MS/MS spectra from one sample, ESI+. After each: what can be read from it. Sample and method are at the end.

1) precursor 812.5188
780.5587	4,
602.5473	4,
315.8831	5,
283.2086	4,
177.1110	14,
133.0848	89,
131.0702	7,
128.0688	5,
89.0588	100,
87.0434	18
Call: C36H78NO18+; most likely C36H74O18 as [M+NH4]+. No structure assigned. Class: Organooxygen compounds. tR 4.7 min.
Ranked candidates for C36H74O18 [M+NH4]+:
- CCC(COCCOCCOCCOCCOCCO)(COCCOCCOCCOCCOCCO)COCCOCCOCCOCCOCCO, p=0.30
- CCC(COCCOCCOCCOCCO)(COCCOCCOCCOCCO)COCCOCCOCCOCCOCCOCCOCCO (in silico), p=0.05
- CCC(CO)(COCCOCCOCCOCCOCCOCCOCCO)COCCOCCOCCOCCOCCOCCOCCOCCO (in silico), p=0.04
- something else, p=0.61
Peak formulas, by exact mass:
- 177.1110 C8H17O4+
- 133.0848 C6H13O3+
- 131.0702 C6H11O3+
- 89.0588 C4H9O2+
- 87.0434 C4H7O2+

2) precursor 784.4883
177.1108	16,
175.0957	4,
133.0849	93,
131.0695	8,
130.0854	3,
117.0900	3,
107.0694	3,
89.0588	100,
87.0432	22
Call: Likely HO-PEG17-OH, OCCOCCOCCOCCOCCOCCOCCOCCOCCOCCOCCOCCOCCOCCOCCOCCOCCO (C34H70O18, [M+NH4]+). Class: Organooxygen compounds. tR 4.7 min.
Ranked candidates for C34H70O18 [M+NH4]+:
- HO-PEG17-OH, OCCOCCOCCOCCOCCOCCOCCOCCOCCOCCOCCOCCOCCOCCOCCOCCOCCO, p=0.87
- something else, p=0.13
Peak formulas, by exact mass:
- 177.1108 C8H17O4+ from *CCOCCOCCOCCO
- 175.0957 C8H15O4+
- 133.0849 C6H13O3+ from *CCOCCOCCO
- 131.0695 C6H11O3+
- 89.0588 C4H9O2+ from *CCOCCO
- 87.0432 C4H7O2+

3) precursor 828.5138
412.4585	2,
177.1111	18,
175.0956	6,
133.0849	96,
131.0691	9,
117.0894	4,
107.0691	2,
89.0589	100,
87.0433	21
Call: [M+NH4]+ of C36H74O19; best candidate, uncertain: OCCOCCOCCOCCOCCOCCOCCOCCOCCOCCOCCOCCOCCOCCOCCOCCOCCOCCO. Class: Organooxygen compounds. tR 4.7 min.
Ranked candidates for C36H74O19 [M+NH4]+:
- OCCOCCOCCOCCOCCOCCOCCOCCOCCOCCOCCOCCOCCOCCOCCOCCOCCOCCO, p=0.70
- something else, p=0.30
Peak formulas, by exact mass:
- 177.1111 C8H17O4+
- 175.0956 C8H15O4+
- 133.0849 C6H13O3+
- 131.0691 C6H11O3+
- 89.0589 C4H9O2+
- 87.0433 C4H7O2+

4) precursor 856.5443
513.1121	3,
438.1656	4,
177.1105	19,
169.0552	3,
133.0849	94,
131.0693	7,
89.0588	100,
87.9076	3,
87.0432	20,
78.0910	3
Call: Tentative composition C38H82NO19+. Class: Organooxygen compounds. tR 4.7 min.
Ranked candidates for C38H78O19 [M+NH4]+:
- CCC(CO)(COCCOCCOCCOCCOCCOCCOCCOCCO)COCCOCCOCCOCCOCCOCCOCCOCCO (in silico), p=0.08
- OCCOCCOCCOCCOCCOCCOCCOCCOCCCCOCCOCCOCCOCCOCCOCCOCCOCCOCCO, p=0.04
- something else, p=0.88
Peak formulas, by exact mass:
- 177.1105 C8H17O4+
- 133.0849 C6H13O3+
- 131.0693 C6H11O3+
- 89.0588 C4H9O2+
- 87.0432 C4H7O2+

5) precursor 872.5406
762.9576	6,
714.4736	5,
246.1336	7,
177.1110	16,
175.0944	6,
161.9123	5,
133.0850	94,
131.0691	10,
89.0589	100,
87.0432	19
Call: Likely OCCOCCOCCOCCOCCOCCOCCOCCOCCOCCOCCOCCOCCOCCOCCOCCOCCOCCOCCO (C38H78O20, [M+NH4]+). Class: Organooxygen compounds. tR 4.8 min.
Ranked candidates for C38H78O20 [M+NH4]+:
- OCCOCCOCCOCCOCCOCCOCCOCCOCCOCCOCCOCCOCCOCCOCCOCCOCCOCCOCCO, p=0.71
- something else, p=0.29
Peak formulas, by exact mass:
- 177.1110 C8H17O4+ from *CCOCCOCCOCCO
- 175.0944 C8H15O4+
- 133.0850 C6H13O3+ from *CCOCCOCCO
- 131.0691 C6H11O3+
- 89.0589 C4H9O2+ from *CCOCCO
- 87.0432 C4H7O2+

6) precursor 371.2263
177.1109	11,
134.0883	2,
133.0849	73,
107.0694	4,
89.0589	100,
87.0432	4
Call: [M+H]+ of C16H34O9; best candidate, uncertain: Octaethylene glycol, OCCOCCOCCOCCOCCOCCOCCOCCO. Class: Organooxygen compounds. tR 5.0 min.
Ranked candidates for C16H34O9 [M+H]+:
- Octaethylene glycol, OCCOCCOCCOCCOCCOCCOCCOCCO, p=0.57
- something else, p=0.43
Peak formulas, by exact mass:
- 177.1109 C8H17O4+
- 133.0849 C6H13O3+
- 89.0589 C4H9O2+
- 87.0432 C4H7O2+

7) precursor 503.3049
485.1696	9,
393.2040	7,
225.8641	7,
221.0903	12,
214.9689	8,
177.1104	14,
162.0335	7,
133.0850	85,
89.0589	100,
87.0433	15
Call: Likely undecaethylene glycol, OCCOCCOCCOCCOCCOCCOCCOCCOCCOCCOCCO (C22H46O12, [M+H]+). Class: Organooxygen compounds. A better scan would help confirm this. tR 5.0 min.
Ranked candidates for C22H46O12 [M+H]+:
- undecaethylene glycol, OCCOCCOCCOCCOCCOCCOCCOCCOCCOCCOCCO, p=0.90
- something else, p=0.10
Peak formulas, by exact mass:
- 177.1104 C8H17O4+ from *CCOCCOCCOCCO
- 133.0850 C6H13O3+ from *CCOCCOCCO
- 89.0589 C4H9O2+ from *CCOCCO
- 87.0433 C4H7O2+

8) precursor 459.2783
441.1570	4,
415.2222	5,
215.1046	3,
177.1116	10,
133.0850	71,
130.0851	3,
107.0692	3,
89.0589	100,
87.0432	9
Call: Likely decaethylene glycol, OCCOCCOCCOCCOCCOCCOCCOCCOCCOCCO (C20H42O11, [M+H]+). Class: Organooxygen compounds. tR 5.2 min.
Ranked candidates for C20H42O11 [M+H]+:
- decaethylene glycol, OCCOCCOCCOCCOCCOCCOCCOCCOCCOCCO, p=0.72
- something else, p=0.28
Peak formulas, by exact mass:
- 177.1116 C8H17O4+ from *CCOCCOCCOCCO
- 133.0850 C6H13O3+ from *CCOCCOCCO
- 89.0589 C4H9O2+ from *CCOCCO
- 87.0432 C4H7O2+

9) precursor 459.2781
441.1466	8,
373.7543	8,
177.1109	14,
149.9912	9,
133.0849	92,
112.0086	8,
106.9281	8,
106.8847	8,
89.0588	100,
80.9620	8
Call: Likely decaethylene glycol, OCCOCCOCCOCCOCCOCCOCCOCCOCCOCCO (C20H42O11, [M+H]+). Class: Organooxygen compounds. A better scan would help confirm this. tR 5.2 min.
Ranked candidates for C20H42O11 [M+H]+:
- decaethylene glycol, OCCOCCOCCOCCOCCOCCOCCOCCOCCOCCO, p=0.79
- something else, p=0.21
Peak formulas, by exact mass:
- 177.1109 C8H17O4+ from *CCOCCOCCOCCO
- 133.0849 C6H13O3+ from *CCOCCOCCO
- 89.0588 C4H9O2+ from *CCOCCO

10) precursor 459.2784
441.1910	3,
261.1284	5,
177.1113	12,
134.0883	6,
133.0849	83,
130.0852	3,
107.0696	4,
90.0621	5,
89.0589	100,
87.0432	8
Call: Likely decaethylene glycol, OCCOCCOCCOCCOCCOCCOCCOCCOCCOCCO (C20H42O11, [M+H]+). Class: Organooxygen compounds. tR 5.5 min.
Ranked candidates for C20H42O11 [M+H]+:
- decaethylene glycol, OCCOCCOCCOCCOCCOCCOCCOCCOCCOCCO, p=0.71
- something else, p=0.29
Peak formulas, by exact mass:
- 177.1113 C8H17O4+ from *CCOCCOCCOCCO
- 133.0849 C6H13O3+ from *CCOCCOCCO
- 89.0589 C4H9O2+ from *CCOCCO
- 87.0432 C4H7O2+

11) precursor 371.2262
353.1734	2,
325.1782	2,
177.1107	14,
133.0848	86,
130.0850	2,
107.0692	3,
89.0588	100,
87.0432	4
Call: [M+H]+ of C16H34O9; best candidate, uncertain: Octaethylene glycol, OCCOCCOCCOCCOCCOCCOCCOCCO. Class: Organooxygen compounds. tR 5.5 min.
Ranked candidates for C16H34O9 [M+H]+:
- Octaethylene glycol, OCCOCCOCCOCCOCCOCCOCCOCCO, p=0.57
- something else, p=0.43
Peak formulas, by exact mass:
- 177.1107 C8H17O4+
- 133.0848 C6H13O3+
- 89.0588 C4H9O2+
- 87.0432 C4H7O2+

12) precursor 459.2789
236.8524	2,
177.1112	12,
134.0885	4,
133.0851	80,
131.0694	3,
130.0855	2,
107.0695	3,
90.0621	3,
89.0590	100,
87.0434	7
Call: Likely decaethylene glycol, OCCOCCOCCOCCOCCOCCOCCOCCOCCOCCO (C20H42O11, [M+H]+). Class: Organooxygen compounds. tR 5.5 min.
Ranked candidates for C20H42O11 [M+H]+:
- decaethylene glycol, OCCOCCOCCOCCOCCOCCOCCOCCOCCOCCO, p=0.72
- something else, p=0.28
Peak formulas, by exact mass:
- 177.1112 C8H17O4+ from *CCOCCOCCOCCO
- 133.0851 C6H13O3+ from *CCOCCOCCO
- 89.0590 C4H9O2+ from *CCOCCO
- 87.0434 C4H7O2+

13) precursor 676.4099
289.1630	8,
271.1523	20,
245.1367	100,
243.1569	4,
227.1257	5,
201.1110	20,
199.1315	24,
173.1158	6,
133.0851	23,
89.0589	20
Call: C30H62NO15+; most likely C30H58O15 as [M+NH4]+. No structure assigned. A better scan would help confirm this. tR 5.7 min.
Peak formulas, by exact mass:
- 289.1630 C14H25O6+
- 271.1523 C14H23O5+
- 245.1367 C12H21O5+
- 227.1257 C12H19O4+
- 201.1110 C10H17O4+
- 199.1315 C11H19O3+
- 173.1158 C9H17O3+
- 133.0851 C6H13O3+
- 89.0589 C4H9O2+

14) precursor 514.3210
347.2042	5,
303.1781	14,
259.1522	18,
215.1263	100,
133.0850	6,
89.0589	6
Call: C23H48NO11+; most likely C23H44O11 as [M+NH4]+. No structure assigned. tR 5.8 min.
Ranked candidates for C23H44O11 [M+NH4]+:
- O=C(O)CCCCCCCC(=O)OCCOCCOCCOCCOCCOCCOCCO (in silico), p=0.15
- O=C(CCCCCCCC(=O)OCCOCCOCCOCCO)OCCOCCOCCO (in silico), p=0.07
- something else, p=0.78
Peak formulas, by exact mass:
- 259.1522 C13H23O5+
- 215.1263 C11H19O4+
- 133.0850 C6H13O3+
- 89.0589 C4H9O2+

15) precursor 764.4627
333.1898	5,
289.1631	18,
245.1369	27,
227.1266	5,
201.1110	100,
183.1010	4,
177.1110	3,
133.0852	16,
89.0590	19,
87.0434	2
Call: C34H70NO17+; most likely C34H66O17 as [M+NH4]+. No structure assigned. tR 5.9 min.
Ranked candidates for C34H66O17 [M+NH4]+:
- O=C(O)CCCCCCC(=O)OCCOCCOCCOCCOCCOCCOCCOCCOCCOCCOCCOCCOCCO (in silico), p=0.15
- something else, p=0.85
Peak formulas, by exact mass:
- 289.1631 C14H25O6+
- 245.1369 C12H21O5+
- 227.1266 C12H19O4+
- 201.1110 C10H17O4+
- 183.1010 C10H15O3+
- 133.0852 C6H13O3+
- 89.0590 C4H9O2+

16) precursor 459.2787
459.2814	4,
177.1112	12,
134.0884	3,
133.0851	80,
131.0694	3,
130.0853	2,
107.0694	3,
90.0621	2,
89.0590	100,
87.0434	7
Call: Likely decaethylene glycol, OCCOCCOCCOCCOCCOCCOCCOCCOCCOCCO (C20H42O11, [M+H]+). Class: Organooxygen compounds. tR 6.0 min.
Ranked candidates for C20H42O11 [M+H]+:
- decaethylene glycol, OCCOCCOCCOCCOCCOCCOCCOCCOCCOCCO, p=0.72
- something else, p=0.28
Peak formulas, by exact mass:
- 459.2814 precursor
- 177.1112 C8H17O4+ from *CCOCCOCCOCCO
- 133.0851 C6H13O3+ from *CCOCCOCCO
- 89.0590 C4H9O2+ from *CCOCCO
- 87.0434 C4H7O2+

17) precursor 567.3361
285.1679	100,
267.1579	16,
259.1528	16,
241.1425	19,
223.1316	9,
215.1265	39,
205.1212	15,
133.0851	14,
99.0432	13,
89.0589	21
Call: C27H51O12+; most likely C27H50O12 as [M+H]+. No structure assigned. tR 6.0 min.
Peak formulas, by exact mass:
- 285.1679 C15H25O5+
- 267.1579 C15H23O4+
- 259.1528 C13H23O5+
- 241.1425 C13H21O4+
- 223.1316 C13H19O3+
- 215.1265 C11H19O4+
- 205.1212 C13H17O2+
- 133.0851 C6H13O3+
- 99.0432 C5H7O2+
- 89.0589 C4H9O2+

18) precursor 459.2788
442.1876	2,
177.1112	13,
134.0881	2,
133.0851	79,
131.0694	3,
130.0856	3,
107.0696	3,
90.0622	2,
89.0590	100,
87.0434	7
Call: Likely decaethylene glycol, OCCOCCOCCOCCOCCOCCOCCOCCOCCOCCO (C20H42O11, [M+H]+). Class: Organooxygen compounds. tR 6.0 min.
Ranked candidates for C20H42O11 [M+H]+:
- decaethylene glycol, OCCOCCOCCOCCOCCOCCOCCOCCOCCOCCO, p=0.72
- something else, p=0.28
Peak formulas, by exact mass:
- 177.1112 C8H17O4+ from *CCOCCOCCOCCO
- 133.0851 C6H13O3+ from *CCOCCOCCO
- 89.0590 C4H9O2+ from *CCOCCO
- 87.0434 C4H7O2+

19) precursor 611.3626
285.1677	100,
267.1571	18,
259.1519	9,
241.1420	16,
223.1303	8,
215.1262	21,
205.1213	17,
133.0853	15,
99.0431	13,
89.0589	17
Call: Small ions: 133.0853 C6H13O3+, 99.0431 C5H7O2+, 89.0589 C4H9O2+. Possible markers: 89.0589 (polyethylene glycol unit). Formula candidates: C30H51N4O9+, score 0.19. tR 6.1 min.

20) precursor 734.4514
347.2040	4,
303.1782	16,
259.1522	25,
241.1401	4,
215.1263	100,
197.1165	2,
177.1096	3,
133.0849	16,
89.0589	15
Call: C33H68NO16+; most likely C33H64O16 as [M+NH4]+. No structure assigned. tR 6.2 min.
Peak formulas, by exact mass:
- 347.2040 C17H31O7+
- 303.1782 C15H27O6+
- 259.1522 C13H23O5+
- 215.1263 C11H19O4+
- 133.0849 C6H13O3+
- 89.0589 C4H9O2+

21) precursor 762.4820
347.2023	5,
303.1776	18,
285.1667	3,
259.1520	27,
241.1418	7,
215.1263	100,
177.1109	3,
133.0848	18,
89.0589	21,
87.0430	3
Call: C35H72NO16+; most likely C35H68O16 as [M+NH4]+. No structure assigned. tR 6.3 min.
Peak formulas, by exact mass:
- 303.1776 C15H27O6+
- 259.1520 C13H23O5+
- 241.1418 C13H21O4+
- 215.1263 C11H19O4+
- 133.0848 C6H13O3+
- 89.0589 C4H9O2+

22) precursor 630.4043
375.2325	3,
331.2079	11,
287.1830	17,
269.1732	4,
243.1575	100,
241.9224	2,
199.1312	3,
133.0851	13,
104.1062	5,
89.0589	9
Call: C29H60NO13+; most likely C29H56O13 as [M+NH4]+. No structure assigned. tR 7.0 min.
Ranked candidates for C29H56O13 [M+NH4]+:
- O=C(O)CCCCCCCCCC(=O)OCCOCCOCCOCCOCCOCCOCCOCCOCCO (in silico), p=0.09
- O=C(CCCCCCCCCC(=O)OCCOCCOCCOCCOCCO)OCCOCCOCCOCCO (in silico), p=0.03
- something else, p=0.88
Peak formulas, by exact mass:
- 331.2079 C17H31O6+
- 287.1830 C15H27O5+
- 243.1575 C13H23O4+
- 133.0851 C6H13O3+
- 89.0589 C4H9O2+

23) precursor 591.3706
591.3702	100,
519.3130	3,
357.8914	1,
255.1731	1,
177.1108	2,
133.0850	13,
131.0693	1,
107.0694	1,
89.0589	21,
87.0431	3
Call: Formula candidates: C30H55O11+, score 0.66. If right, neutral C30H54O11, [M+H]+. Under C30H55O11+: main product ions: 519.3130 C26H47O10+, 177.1108 C8H17O4+, 133.0850 C6H13O3+, 89.0589 C4H9O2+, 87.0431 C4H7O2+. tR 8.1 min.

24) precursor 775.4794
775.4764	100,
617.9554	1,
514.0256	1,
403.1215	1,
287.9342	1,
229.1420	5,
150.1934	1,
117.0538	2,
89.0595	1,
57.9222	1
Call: Small ions: 117.0538 C5H9O3+, 89.0595 C4H9O2+. tR 8.1 min.

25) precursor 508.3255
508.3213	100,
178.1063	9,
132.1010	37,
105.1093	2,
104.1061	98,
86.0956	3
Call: Likely CCC=CCC=CCC=CCC=CCC=CCC(=O)OCC(O)COC(OCC[N+](C)(C)C)C(=O)[O-] or a close isomer (C28H45NO7, [M+H]+). tR 8.2 min.
Ranked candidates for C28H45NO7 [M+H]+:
- CCC=CCC=CCC=CCC=CCC=CCC(=O)OCC(O)COC(OCC[N+](C)(C)C)C(=O)[O-], p=0.71
- something else, p=0.29
Peak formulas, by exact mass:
- 508.3213 precursor
- 178.1063 C7H16NO4+
- 132.1010 C6H14NO2+
- 104.1061 C5H14NO+

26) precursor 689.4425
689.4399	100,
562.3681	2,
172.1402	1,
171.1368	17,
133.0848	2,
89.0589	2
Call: Small ions: 171.1368 C10H19O2+, 133.0848 C6H13O3+, 89.0589 C4H9O2+. Formula candidates: C34H66NaO12+, score 0.16. tR 8.3 min.

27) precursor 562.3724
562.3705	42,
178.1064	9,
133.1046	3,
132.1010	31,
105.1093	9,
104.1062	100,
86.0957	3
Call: Tentatively LDGCC 22:6, CCC=CCC=CCC=CCC=CCC=CCC=CCCC(=O)OCC(O)COC(OCC[N+](C)(C)C)C(=O)[O-] or a related isomer (C32H51NO7, [M+H]+). tR 8.8 min.
Ranked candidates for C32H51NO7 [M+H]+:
- LDGCC 22:6, CCC=CCC=CCC=CCC=CCC=CCC=CCCC(=O)OCC(O)COC(OCC[N+](C)(C)C)C(=O)[O-], p=0.65
- CCC=CCC=CCC=CCC=CCC=CCC=CCCC(=O)OC(CO)COC(OCC[N+](C)(C)C)C(=O)[O-] (in silico), p=0.03
- something else, p=0.32
Peak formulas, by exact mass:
- 562.3705 precursor
- 178.1064 C7H16NO4+
- 132.1010 C6H14NO2+
- 104.1062 C5H14NO+

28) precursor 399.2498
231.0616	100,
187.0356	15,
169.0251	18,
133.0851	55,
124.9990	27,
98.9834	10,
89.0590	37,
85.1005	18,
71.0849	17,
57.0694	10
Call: Tentatively 2-[2-(2-dodecoxyethoxy)ethoxy]ethyl dihydrogen phosphate, CCCCCCCCCCCCOCCOCCOCCOP(=O)(O)O or a related isomer (C18H39O7P, [M+H]+). Class: Organic phosphoric acids and derivatives. tR 8.9 min.
Ranked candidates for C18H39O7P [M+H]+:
- 2-[2-(2-dodecoxyethoxy)ethoxy]ethyl dihydrogen phosphate, CCCCCCCCCCCCOCCOCCOCCOP(=O)(O)O, p=0.39
- something else, p=0.61
Peak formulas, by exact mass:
- 231.0616 C6H16O7P+
- 187.0356 C4H12O6P+
- 169.0251 C4H10O5P+
- 133.0851 C6H13O3+
- 124.9990 C2H6O4P+
- 98.9834 H4O4P+
- 89.0590 C4H9O2+
- 85.1005 C6H13+
- 71.0849 C5H11+
- 57.0694 C4H9+

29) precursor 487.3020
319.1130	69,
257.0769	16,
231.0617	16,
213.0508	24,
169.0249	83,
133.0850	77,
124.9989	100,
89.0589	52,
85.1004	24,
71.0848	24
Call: Tentatively CCCCCCCCCCCCOCCOCCOCCOCCOCCOP(=O)(O)O or a related isomer (C22H47O9P, [M+H]+). Class: Organic phosphoric acids and derivatives. tR 9.2 min.
Ranked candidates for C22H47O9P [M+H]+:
- CCCCCCCCCCCCOCCOCCOCCOCCOCCOP(=O)(O)O, p=0.66
- something else, p=0.34
Peak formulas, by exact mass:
- 319.1130 C10H24O9P+
- 257.0769 C8H18O7P+
- 231.0617 C6H16O7P+
- 213.0508 C6H14O6P+
- 169.0249 C4H10O5P+
- 133.0850 C6H13O3+
- 124.9989 C2H6O4P+
- 89.0589 C4H9O2+
- 85.1004 C6H13+
- 71.0848 C5H11+

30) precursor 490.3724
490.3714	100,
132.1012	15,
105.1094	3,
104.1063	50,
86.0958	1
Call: Likely LDGCC 16:0, CCCCCCCCCCCCCCCC(=O)OCC(O)COC(OCC[N+](C)(C)C)C(=O)[O-] or a close isomer (C26H51NO7, [M+H]+). tR 9.2 min.
Ranked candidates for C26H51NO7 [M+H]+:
- LDGCC 16:0, CCCCCCCCCCCCCCCC(=O)OCC(O)COC(OCC[N+](C)(C)C)C(=O)[O-], p=0.84
- something else, p=0.16
Peak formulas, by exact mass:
- 490.3714 precursor
- 132.1012 C6H14NO2+
- 104.1063 C5H14NO+

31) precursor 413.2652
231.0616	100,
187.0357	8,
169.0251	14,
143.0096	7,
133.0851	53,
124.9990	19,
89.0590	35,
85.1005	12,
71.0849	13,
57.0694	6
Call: Tentatively 2-[2-(2-tridecoxyethoxy)ethoxy]ethyl dihydrogen phosphate, CCCCCCCCCCCCCOCCOCCOCCOP(=O)(O)O or a related isomer (C19H41O7P, [M+H]+). Class: Organic phosphoric acids and derivatives. tR 9.2 min.
Ranked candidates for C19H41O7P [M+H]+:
- 2-[2-(2-tridecoxyethoxy)ethoxy]ethyl dihydrogen phosphate, CCCCCCCCCCCCCOCCOCCOCCOP(=O)(O)O, p=0.37
- CC(C)CCCCCCCCCCOCCOCCOCCOP(=O)(O)O, p=0.23
- CCCCCCCCCCCCCOP(=O)(O)OCCOCCOCCO, p=0.03
- something else, p=0.37
Peak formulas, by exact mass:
- 231.0616 C6H16O7P+
- 187.0357 C4H12O6P+
- 169.0251 C4H10O5P+
- 143.0096 C2H8O5P+
- 133.0851 C6H13O3+
- 124.9990 C2H6O4P+
- 89.0590 C4H9O2+
- 85.1005 C6H13+
- 71.0849 C5H11+
- 57.0694 C4H9+

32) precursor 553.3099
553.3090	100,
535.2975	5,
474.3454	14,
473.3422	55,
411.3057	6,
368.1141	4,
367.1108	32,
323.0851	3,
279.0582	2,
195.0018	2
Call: C24H51NaO10P+; most likely C24H51O10P as [M+Na]+. No structure assigned. tR 9.2 min.
Ranked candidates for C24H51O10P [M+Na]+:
- CCCCCCCCCCCCOCCOCCOCCOCCOCCOCCOP(=O)(O)O (in silico), p=0.16
- something else, p=0.84
Peak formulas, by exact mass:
- 553.3090 precursor
- 535.2975 C24H49NaO9P+
- 473.3422 C24H50NaO7+
- 411.3057 C22H44NaO5+
- 367.1108 C12H25NaO9P+
- 323.0851 C10H21NaO8P+
- 195.0018 C3H9NaO6P+

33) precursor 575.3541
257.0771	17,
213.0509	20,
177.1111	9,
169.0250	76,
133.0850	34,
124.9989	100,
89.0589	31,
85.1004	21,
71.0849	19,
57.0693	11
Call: Small ions: 133.0850 C6H13O3+, 89.0589 C4H9O2+, 85.1004 C6H13+, 71.0849 C5H11+, 57.0693 C4H9+. Possible markers: 133.0850 (polyethylene glycol unit), 89.0589 (polyethylene glycol unit). Formula candidates: C31H52NaO8+, score 0.10. tR 9.2 min.

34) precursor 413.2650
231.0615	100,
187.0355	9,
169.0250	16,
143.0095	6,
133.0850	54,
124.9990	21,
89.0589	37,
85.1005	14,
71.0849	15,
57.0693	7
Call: Tentatively 2-[2-(2-tridecoxyethoxy)ethoxy]ethyl dihydrogen phosphate, CCCCCCCCCCCCCOCCOCCOCCOP(=O)(O)O or a related isomer (C19H41O7P, [M+H]+). Class: Organic phosphoric acids and derivatives. tR 9.3 min.
Ranked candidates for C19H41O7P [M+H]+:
- 2-[2-(2-tridecoxyethoxy)ethoxy]ethyl dihydrogen phosphate, CCCCCCCCCCCCCOCCOCCOCCOP(=O)(O)O, p=0.37
- CC(C)CCCCCCCCCCOCCOCCOCCOP(=O)(O)O, p=0.23
- CCCCCCCCCCCCCOP(=O)(O)OCCOCCOCCO, p=0.03
- something else, p=0.37
Peak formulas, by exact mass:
- 231.0615 C6H16O7P+
- 187.0355 C4H12O6P+
- 169.0250 C4H10O5P+
- 143.0095 C2H8O5P+
- 133.0850 C6H13O3+
- 124.9990 C2H6O4P+
- 89.0589 C4H9O2+
- 85.1005 C6H13+
- 71.0849 C5H11+
- 57.0693 C4H9+

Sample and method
Source given for the study: environmental samples
MS platform: LTQ Orbitrap Elite
This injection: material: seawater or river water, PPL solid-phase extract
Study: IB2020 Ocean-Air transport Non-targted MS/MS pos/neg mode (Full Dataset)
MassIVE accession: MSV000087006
